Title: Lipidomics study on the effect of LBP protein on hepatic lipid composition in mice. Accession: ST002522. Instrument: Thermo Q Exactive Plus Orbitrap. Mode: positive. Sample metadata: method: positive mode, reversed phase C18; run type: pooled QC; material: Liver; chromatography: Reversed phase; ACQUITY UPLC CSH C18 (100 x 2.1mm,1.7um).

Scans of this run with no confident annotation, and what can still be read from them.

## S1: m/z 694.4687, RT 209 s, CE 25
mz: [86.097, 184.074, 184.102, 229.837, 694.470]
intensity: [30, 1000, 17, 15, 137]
Ion formula probably C35H69NO10P+.
Fragment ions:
184.074 C5H15NO4P+
694.470 precursor

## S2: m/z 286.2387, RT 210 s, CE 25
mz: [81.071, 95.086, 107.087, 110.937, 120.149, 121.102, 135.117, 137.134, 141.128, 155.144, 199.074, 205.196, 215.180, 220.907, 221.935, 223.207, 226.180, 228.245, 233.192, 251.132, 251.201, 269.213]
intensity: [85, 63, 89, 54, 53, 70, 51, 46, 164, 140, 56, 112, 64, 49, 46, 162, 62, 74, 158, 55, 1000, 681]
Ion C16H32NO3+, likely [M+NH4]+ of C16H28O3; structure open.
Fragment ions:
81.071 C6H9+
95.086 C7H11+
107.087 C8H11+
121.102 C9H13+
135.117 C10H15+
137.134 C10H17+
141.128 C9H17O+
155.144 C10H19O+
205.196 C15H25+ (CH7NO3 lost)
223.207 C15H27O+ (CH5NO2 lost)
233.192 C16H25O+ (2 H2O + NH3 lost)
269.213 C16H29O3+ (NH3 lost)

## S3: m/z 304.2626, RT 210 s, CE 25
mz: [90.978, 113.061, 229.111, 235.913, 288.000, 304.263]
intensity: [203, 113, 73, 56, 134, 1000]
Composition C18H35NNaO+; not identified further. This ion alone may not settle the call.

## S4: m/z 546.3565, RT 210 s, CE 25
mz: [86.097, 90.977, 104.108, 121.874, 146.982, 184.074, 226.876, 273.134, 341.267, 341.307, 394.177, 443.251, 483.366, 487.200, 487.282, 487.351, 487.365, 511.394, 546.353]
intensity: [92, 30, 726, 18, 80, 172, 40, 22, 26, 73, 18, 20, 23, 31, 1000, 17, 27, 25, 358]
Ion C26H54NNaO7P+, likely [M+Na]+ of C26H54NO7P; structure open. Likely class: Glycerophospholipids.
Fragment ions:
86.097 C5H12N+
104.108 C5H14NO+
341.307 C21H41O3+
487.282 C23H45NaO7P+ (C3H9N lost)
546.353 precursor

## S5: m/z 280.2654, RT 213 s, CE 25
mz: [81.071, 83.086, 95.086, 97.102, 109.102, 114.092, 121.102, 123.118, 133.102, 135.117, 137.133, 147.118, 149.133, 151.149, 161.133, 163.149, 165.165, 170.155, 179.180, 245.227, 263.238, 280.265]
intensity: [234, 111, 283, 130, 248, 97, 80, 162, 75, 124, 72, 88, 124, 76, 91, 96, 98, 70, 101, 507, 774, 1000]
Probably FA 18:2 amide, C18H33NO, as [M+H]+.
Fragment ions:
81.071 C6H9+
83.086 C6H11+
95.086 C7H11+
97.102 C7H13+
109.102 C8H13+
114.092 C6H12NO+
121.102 C9H13+
123.118 C9H15+
133.102 C10H13+
135.117 C10H15+
137.133 C10H17+
147.118 C11H15+
149.133 C11H17+
151.149 C11H19+
163.149 C12H19+
165.165 C12H21+
170.155 C10H20NO+
179.180 C13H23+
263.238 C18H31O+ (NH3 lost)
280.265 precursor

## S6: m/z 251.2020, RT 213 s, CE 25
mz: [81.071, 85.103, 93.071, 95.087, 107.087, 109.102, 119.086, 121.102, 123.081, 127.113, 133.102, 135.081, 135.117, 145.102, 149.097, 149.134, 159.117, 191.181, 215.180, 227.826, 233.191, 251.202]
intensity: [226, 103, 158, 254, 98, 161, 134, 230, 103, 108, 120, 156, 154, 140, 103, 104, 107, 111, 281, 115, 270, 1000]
Composition C16H27O2+; not identified further.
Fragment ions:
81.071 C6H9+
85.103 C6H13+
93.071 C7H9+
95.087 C7H11+
107.087 C8H11+
109.102 C8H13+
119.086 C9H11+
121.102 C9H13+
123.081 C8H11O+
127.113 C8H15O+
133.102 C10H13+
135.081 C9H11O+
135.117 C10H15+
149.097 C10H13O+
149.134 C11H17+
191.181 C14H23+ (C2H4O2 lost)
251.202 precursor

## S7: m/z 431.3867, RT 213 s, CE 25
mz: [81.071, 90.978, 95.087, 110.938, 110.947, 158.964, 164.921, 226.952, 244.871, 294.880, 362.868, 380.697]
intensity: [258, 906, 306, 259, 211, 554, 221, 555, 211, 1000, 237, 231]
Fragments with one fitting formula: 95.087 C7H11+, 81.071 C6H9+. No confident formula. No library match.

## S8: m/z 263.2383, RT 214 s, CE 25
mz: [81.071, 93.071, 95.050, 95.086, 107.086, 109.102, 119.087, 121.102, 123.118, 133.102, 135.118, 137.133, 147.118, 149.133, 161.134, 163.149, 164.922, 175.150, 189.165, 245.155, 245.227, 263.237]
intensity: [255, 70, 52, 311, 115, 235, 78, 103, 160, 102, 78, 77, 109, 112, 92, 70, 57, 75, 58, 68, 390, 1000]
Fragments with one fitting formula: 163.149 C12H19+, 161.134 C12H17+, 149.133 C11H17+, 147.118 C11H15+, 137.133 C10H17+, 135.118 C10H15+, 133.102 C10H13+, 123.118 C9H15+, 121.102 C9H13+, 119.087 C9H11+, 109.102 C8H13+, 107.086 C8H11+, 95.086 C7H11+, 95.050 C6H7O+, 93.071 C7H9+, 81.071 C6H9+. No confident formula. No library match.
